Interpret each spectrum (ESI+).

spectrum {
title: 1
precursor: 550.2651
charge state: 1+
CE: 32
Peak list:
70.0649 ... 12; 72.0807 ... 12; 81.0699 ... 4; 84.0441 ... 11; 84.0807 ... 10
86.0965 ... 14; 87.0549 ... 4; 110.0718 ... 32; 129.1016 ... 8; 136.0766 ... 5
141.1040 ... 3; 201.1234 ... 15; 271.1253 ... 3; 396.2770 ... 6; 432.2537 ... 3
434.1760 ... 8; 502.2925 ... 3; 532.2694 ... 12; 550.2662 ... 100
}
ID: Small ions: 110.0718 C5H8N3+, 87.0549 C3H7N2O+, 86.0965 C5H12N+, 84.0807 C5H10N+, 84.0441 C4H6NO+, 81.0699 C6H9+, 72.0807 C4H10N+, 70.0649 C4H8N+. Commonly read as 110.0718 (histidine immonium), 86.0965 (leucine or isoleucine immonium), 84.0807 (lysine or pipecolate immonium), though other structures fit. tR 8.0 min.

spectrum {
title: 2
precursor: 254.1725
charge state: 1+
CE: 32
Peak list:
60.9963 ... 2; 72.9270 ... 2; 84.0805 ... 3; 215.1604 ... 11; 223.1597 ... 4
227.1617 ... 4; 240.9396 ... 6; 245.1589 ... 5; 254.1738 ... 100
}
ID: Precursor loses HCN to 227.1617. Small ions: 84.0805 C5H10N+. Commonly read as 84.0805 (lysine or pipecolate immonium), though other structures fit. tR 8.1 min.

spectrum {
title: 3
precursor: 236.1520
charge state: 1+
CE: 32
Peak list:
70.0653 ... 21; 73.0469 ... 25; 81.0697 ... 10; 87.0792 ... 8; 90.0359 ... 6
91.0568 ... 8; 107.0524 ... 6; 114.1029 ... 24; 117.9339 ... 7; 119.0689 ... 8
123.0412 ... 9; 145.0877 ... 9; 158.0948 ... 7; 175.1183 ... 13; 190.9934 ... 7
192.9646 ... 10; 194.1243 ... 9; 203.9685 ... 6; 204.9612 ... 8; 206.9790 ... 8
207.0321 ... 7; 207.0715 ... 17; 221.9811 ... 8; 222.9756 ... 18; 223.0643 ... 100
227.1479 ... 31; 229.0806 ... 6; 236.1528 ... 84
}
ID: Small ions: 114.1029 C5H12N3+, 70.0653 C4H8N+. Commonly read as 70.0653 (proline immonium), though other structures fit. tR 8.1 min.

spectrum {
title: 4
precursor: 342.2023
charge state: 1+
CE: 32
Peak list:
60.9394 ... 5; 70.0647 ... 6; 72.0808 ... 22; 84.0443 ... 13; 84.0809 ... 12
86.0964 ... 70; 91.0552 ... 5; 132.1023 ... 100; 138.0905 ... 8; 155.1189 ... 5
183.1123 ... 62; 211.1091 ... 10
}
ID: C16H28N3O5+; most likely C16H27N3O5 as [M+H]+. No structure assigned. Likely class: Carboxylic acids and derivatives. tR 8.1 min.
Annotated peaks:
70.0647 C4H8N+
72.0808 C4H10N+
84.0443 C4H6NO+
84.0809 C5H10N+
86.0964 C5H12N+
91.0552 C7H7+
132.1023 C6H14NO2+
138.0905 C8H12NO+
155.1189 C8H15N2O+
183.1123 C9H15N2O2+
Ranked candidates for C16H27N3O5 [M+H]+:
9% CC(C)CC(NC(=O)C(NC(=O)C1CCC(=O)N1)C(C)C)C(=O)O (in silico)
4% CCC(C)C(NC(=O)C(NC(=O)C1CCC(=O)N1)C(C)C)C(=O)O (in silico)
87% not listed

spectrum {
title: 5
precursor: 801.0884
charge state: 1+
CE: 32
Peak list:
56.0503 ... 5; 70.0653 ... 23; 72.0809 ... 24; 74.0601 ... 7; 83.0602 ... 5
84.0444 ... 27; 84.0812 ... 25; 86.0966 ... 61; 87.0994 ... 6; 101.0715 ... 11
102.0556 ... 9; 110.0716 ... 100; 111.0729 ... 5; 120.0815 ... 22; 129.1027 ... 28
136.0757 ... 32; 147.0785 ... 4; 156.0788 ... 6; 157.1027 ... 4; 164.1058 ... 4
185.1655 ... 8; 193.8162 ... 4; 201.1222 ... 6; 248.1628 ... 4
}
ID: Small ions: 136.0757 C8H10NO+, 129.1027 C6H13N2O+, 120.0815 C8H10N+, 110.0716 C5H8N3+, 102.0556 C4H8NO2+, 101.0715 C4H9N2O+, 86.0966 C5H12N+, 84.0812 C5H10N+, 84.0444 C4H6NO+, 83.0602 C4H7N2+, 74.0601 C3H8NO+, 72.0809 C4H10N+, 70.0653 C4H8N+. Commonly read as 136.0757 (tyrosine immonium), 120.0815 (phenylalanine immonium), 110.0716 (histidine immonium), though other structures fit. tR 8.1 min.

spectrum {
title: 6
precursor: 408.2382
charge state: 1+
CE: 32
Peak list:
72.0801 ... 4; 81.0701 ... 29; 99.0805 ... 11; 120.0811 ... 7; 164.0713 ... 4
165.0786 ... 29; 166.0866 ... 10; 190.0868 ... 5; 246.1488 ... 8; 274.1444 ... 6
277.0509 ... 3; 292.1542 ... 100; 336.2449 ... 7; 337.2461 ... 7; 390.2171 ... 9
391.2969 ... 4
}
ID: Ranked ion formulas (unconfirmed): C22H34NO6+ 0.85. If C22H34NO6+: assigned ions: 292.1542 C16H22NO4+, 274.1444 C16H20NO3+, 246.1488 C15H20NO2+, 190.0868 C11H12NO2+, 166.0866 C9H12NO2+, 164.0713 C9H10NO2+, 120.0811 C8H10N+, 99.0805 C6H11O+, 81.0701 C6H9+. tR 8.1 min.

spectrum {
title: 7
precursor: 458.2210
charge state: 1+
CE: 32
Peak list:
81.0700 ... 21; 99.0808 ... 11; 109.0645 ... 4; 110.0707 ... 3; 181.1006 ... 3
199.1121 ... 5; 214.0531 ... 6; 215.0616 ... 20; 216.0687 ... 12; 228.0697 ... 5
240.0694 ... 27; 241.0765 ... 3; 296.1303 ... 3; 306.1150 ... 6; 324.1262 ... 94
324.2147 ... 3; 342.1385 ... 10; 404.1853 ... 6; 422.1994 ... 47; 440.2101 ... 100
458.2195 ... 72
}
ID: Ion formula probably C22H36NO7S+. This scan alone may not settle the call. tR 8.1 min.
Annotated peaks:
81.0700 C6H9+
99.0808 C6H11O+
199.1121 C14H15O+
214.0531 C9H12NO3S+
215.0616 C9H13NO3S+•
216.0687 C9H14NO3S+
228.0697 C10H14NO3S+
240.0694 C11H14NO3S+
324.1262 C16H22NO4S+
342.1385 C16H24NO5S+
422.1994 C22H32NO5S+ (loss of 2 H2O)
440.2101 C22H34NO6S+ (loss of H2O)
458.2195 precursor

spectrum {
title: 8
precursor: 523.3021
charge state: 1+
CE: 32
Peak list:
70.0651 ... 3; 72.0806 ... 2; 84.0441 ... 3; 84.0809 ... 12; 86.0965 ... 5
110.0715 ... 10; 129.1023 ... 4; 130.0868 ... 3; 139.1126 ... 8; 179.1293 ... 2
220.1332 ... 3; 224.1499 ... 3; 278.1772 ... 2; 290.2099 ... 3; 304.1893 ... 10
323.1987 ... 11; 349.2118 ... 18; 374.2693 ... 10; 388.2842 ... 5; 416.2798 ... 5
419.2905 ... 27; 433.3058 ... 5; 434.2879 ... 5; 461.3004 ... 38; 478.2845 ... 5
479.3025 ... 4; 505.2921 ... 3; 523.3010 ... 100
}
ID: Small ions: 130.0868 C6H12NO2+, 129.1023 C6H13N2O+, 110.0715 C5H8N3+, 86.0965 C5H12N+, 84.0809 C5H10N+, 84.0441 C4H6NO+, 72.0806 C4H10N+, 70.0651 C4H8N+. Commonly read as 110.0715 (histidine immonium), 84.0809 (lysine or pipecolate immonium), though other structures fit. Ranked ion formulas (unconfirmed): C28H39N6O4+ 0.10. tR 8.1 min.

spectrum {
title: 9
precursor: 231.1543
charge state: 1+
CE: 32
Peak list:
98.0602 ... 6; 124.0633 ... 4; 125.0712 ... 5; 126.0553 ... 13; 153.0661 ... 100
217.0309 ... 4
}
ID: Small ions: 98.0602 C5H8NO+. The spectrum may be mixed. tR 8.1 min.

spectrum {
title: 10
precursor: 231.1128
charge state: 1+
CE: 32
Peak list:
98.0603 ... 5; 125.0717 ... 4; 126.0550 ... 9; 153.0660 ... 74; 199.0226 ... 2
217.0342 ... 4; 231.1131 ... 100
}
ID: C13H15N2O2+; most likely C13H14N2O2 as [M+H]+. No structure assigned. tR 8.1 min.
Annotated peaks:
98.0603 C5H8NO+
125.0717 C6H9N2O+
126.0550 C6H8NO2+
153.0660 C7H9N2O2+ (loss of C6H6)
231.1131 precursor

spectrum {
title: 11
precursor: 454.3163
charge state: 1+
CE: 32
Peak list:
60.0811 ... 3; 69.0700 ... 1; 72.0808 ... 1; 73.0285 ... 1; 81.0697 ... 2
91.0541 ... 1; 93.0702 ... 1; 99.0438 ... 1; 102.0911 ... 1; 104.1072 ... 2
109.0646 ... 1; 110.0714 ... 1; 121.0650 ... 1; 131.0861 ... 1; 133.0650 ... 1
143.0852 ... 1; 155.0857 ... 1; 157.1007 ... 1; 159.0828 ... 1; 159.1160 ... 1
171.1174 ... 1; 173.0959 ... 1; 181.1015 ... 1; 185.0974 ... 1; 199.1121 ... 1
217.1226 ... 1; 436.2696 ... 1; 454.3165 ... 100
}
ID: C25H44NO6+; most likely C25H44NO6 as [M]+. No structure assigned. tR 8.1 min.
Annotated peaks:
60.0811 C3H10N+
69.0700 C5H9+
72.0808 C4H10N+
73.0285 C3H5O2+
81.0697 C6H9+
91.0541 C7H7+
93.0702 C7H9+
99.0438 C5H7O2+
102.0911 C5H12NO+
104.1072 C5H14NO+
109.0646 C7H9O+
121.0650 C8H9O+
131.0861 C10H11+
133.0650 C9H9O+
143.0852 C11H11+
155.0857 C12H11+
157.1007 C12H13+
171.1174 C13H15+
173.0959 C12H13O+
181.1015 C14H13+
199.1121 C14H15O+
217.1226 C14H17O2+
454.3165 precursor

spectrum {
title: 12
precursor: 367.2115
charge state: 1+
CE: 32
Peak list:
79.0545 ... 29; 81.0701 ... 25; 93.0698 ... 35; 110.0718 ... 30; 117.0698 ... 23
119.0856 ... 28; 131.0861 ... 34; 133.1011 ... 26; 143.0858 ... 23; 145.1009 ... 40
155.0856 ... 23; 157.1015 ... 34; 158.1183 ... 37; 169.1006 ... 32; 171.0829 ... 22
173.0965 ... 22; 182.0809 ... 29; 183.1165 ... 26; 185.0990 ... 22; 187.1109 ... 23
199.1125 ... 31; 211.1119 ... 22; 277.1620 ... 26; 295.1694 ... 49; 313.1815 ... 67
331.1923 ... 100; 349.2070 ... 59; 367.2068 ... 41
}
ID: Ion formula probably C20H31O6+. tR 8.1 min.
Annotated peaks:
79.0545 C6H7+
81.0701 C6H9+
93.0698 C7H9+
117.0698 C9H9+
119.0856 C9H11+
131.0861 C10H11+
133.1011 C10H13+
143.0858 C11H11+
145.1009 C11H13+
155.0856 C12H11+
157.1015 C12H13+
169.1006 C13H13+
173.0965 C12H13O+
183.1165 C14H15+
199.1125 C14H15O+
295.1694 C20H23O2+ (loss of H8O4)

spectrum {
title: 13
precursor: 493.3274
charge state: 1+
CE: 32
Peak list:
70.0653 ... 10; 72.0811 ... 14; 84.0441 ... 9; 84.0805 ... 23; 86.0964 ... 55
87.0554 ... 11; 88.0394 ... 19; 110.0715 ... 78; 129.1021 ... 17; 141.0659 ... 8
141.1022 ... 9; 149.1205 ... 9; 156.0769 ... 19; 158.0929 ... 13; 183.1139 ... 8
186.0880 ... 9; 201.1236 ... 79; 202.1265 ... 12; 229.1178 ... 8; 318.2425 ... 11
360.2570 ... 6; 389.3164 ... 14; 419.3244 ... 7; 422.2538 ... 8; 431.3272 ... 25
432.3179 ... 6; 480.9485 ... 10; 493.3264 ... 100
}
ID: Small ions: 158.0929 C6H12N3O2+, 156.0769 C6H10N3O2+, 141.1022 C7H13N2O+, 141.0659 C6H9N2O2+, 129.1021 C6H13N2O+, 110.0715 C5H8N3+, 88.0394 C3H6NO2+, 87.0554 C3H7N2O+, 86.0964 C5H12N+, 84.0805 C5H10N+, 84.0441 C4H6NO+, 72.0811 C4H10N+, 70.0653 C4H8N+. Commonly read as 110.0715 (histidine immonium), 86.0964 (leucine or isoleucine immonium), 84.0805 (lysine or pipecolate immonium), though other structures fit. The spectrum may be mixed. tR 8.1 min.

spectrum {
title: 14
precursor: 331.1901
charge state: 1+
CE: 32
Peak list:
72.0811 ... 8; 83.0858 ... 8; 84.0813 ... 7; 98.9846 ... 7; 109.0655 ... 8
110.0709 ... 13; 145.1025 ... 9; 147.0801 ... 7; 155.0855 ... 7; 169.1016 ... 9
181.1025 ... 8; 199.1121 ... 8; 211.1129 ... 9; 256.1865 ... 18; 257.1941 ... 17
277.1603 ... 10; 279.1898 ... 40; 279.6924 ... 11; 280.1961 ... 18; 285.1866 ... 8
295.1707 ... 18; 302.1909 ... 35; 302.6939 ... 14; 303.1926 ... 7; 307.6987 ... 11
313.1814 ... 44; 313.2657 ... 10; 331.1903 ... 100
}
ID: Small ions: 169.1016 C13H13+, 155.0855 C12H11+, 110.0709 C5H8N3+, 84.0813 C5H10N+, 83.0858 C6H11+, 72.0811 C4H10N+. Commonly read as 110.0709 (histidine immonium), 84.0813 (lysine or pipecolate immonium), though other structures fit. tR 8.1 min.

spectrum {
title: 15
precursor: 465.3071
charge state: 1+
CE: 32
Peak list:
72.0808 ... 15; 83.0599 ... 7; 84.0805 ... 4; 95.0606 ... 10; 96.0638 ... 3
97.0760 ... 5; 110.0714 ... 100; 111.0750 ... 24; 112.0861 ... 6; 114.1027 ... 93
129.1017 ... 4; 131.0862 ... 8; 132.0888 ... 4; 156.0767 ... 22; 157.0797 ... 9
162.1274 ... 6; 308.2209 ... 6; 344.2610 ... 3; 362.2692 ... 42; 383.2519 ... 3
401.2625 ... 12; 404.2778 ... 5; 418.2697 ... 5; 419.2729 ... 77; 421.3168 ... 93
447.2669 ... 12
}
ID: Ion formula probably C24H41N4O5+. The spectrum may be mixed. tR 8.1 min.
Annotated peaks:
72.0808 C4H10N+
83.0599 C4H7N2+
84.0805 C5H10N+
95.0606 C5H7N2+
97.0760 C5H9N2+
110.0714 C5H8N3+
112.0861 C5H10N3+
114.1027 C5H12N3+
131.0862 C10H11+
156.0767 C6H10N3O2+
162.1274 C11H16N+
362.2692 C22H36NO3+
418.2697 C23H36N3O4+ (loss of CH5NO)
421.3168 C23H41N4O3+ (loss of CO2)

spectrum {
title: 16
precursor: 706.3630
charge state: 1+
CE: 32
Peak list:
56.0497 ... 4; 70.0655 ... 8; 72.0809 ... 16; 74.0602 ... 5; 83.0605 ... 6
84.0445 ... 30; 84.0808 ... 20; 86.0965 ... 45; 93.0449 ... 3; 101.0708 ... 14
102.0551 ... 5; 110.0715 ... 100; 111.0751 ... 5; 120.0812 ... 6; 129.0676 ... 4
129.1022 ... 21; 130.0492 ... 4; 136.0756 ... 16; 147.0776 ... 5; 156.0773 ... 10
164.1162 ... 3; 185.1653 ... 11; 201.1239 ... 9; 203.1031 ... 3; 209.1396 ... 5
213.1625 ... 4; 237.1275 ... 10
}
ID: Small ions: 156.0773 C6H10N3O2+, 136.0756 C8H10NO+, 129.1022 C6H13N2O+, 120.0812 C8H10N+, 110.0715 C5H8N3+, 101.0708 C4H9N2O+, 86.0965 C5H12N+, 84.0808 C5H10N+, 84.0445 C4H6NO+, 83.0605 C4H7N2+, 72.0809 C4H10N+, 70.0655 C4H8N+. Commonly read as 136.0756 (tyrosine immonium), 110.0715 (histidine immonium), 86.0965 (leucine or isoleucine immonium), though other structures fit. The spectrum may be mixed. tR 8.2 min.

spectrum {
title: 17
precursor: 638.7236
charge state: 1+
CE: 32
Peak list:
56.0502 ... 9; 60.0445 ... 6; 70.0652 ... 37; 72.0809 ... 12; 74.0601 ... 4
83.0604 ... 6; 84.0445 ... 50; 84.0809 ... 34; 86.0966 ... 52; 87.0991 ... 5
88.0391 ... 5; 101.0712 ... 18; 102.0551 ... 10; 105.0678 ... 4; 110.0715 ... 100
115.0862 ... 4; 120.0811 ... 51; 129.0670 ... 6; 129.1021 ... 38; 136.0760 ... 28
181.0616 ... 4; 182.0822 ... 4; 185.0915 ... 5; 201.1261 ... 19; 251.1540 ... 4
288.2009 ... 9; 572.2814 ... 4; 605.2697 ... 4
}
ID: Small ions: 136.0760 C8H10NO+, 129.1021 C6H13N2O+, 120.0811 C8H10N+, 110.0715 C5H8N3+, 102.0551 C4H8NO2+, 101.0712 C4H9N2O+, 88.0391 C3H6NO2+, 86.0966 C5H12N+, 84.0809 C5H10N+, 84.0445 C4H6NO+, 83.0604 C4H7N2+, 72.0809 C4H10N+, 70.0652 C4H8N+, 60.0445 C2H6NO+. Commonly read as 136.0760 (tyrosine immonium), 120.0811 (phenylalanine immonium), 110.0715 (histidine immonium), though other structures fit. The spectrum may be mixed. tR 8.2 min.

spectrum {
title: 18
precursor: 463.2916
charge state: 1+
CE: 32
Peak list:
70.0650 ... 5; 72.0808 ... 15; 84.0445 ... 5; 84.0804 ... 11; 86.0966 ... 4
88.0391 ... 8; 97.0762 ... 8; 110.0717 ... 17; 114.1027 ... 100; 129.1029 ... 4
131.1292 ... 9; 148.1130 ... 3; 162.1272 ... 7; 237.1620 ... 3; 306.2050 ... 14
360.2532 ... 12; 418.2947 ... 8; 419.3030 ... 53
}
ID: Precursor loses CO2 to 419.3030. Small ions: 131.1292 C5H15N4+, 114.1027 C5H12N3+, 110.0717 C5H8N3+, 97.0762 C5H9N2+, 88.0391 C3H6NO2+, 84.0804 C5H10N+, 72.0808 C4H10N+, 70.0650 C4H8N+. Commonly read as 110.0717 (histidine immonium), though other structures fit. Ranked ion formulas (unconfirmed): C24H39N4O5+ 0.42. tR 8.2 min.

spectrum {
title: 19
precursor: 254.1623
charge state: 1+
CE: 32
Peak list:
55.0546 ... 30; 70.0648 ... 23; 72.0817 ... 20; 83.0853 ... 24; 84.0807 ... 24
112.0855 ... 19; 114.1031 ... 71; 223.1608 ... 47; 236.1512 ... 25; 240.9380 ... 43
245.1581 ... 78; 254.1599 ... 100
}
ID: Precursor loses H2O to 236.1512. Small ions: 114.1031 C5H12N3+, 84.0807 C5H10N+, 83.0853 C6H11+, 70.0648 C4H8N+, 55.0546 C4H7+. Commonly read as 84.0807 (lysine or pipecolate immonium), 70.0648 (proline immonium), though other structures fit. tR 8.2 min.

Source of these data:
Sample origin: Homo sapiens
MS platform: Thermo Q Exactive HF-X Orbitrap
Run details: birth outcome: Live birth; material: seminal plasma; clinical group: low semen quality; chromatography: Reversed phase; Acquity UPLC HSS T3 C18 (100 x 2.1mm, 1.8um); seminal quality: LSQ
Title: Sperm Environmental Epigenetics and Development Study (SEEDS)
